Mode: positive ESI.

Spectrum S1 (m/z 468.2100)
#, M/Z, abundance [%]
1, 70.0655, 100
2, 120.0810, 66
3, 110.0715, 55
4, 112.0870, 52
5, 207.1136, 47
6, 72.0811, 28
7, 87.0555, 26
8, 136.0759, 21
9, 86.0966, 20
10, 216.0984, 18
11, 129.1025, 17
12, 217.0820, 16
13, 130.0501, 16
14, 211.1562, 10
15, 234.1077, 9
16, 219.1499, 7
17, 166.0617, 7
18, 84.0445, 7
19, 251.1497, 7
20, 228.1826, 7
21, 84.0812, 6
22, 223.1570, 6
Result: Fragments with one fitting formula: 136.0759 C8H10NO+, 120.0810 C8H10N+, 112.0870 C5H10N3+, 110.0715 C5H8N3+, 87.0555 C3H7N2O+, 86.0966 C5H12N+, 72.0811 C4H10N+, 70.0655 C4H8N+. Ranked ion formulas (unconfirmed): C21H26N9O4+ (100% of fragment height). RT 0.9 min.

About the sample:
Organism or sample type: Mus musculus
MS platform: Q Exactive
Study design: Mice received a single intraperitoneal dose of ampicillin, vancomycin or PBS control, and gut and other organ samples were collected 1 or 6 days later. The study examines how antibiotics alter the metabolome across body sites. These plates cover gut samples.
Extract: methanol-water (1:1)
Method: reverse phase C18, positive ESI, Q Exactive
Project: ABX 3D Mouse Plates 1-16
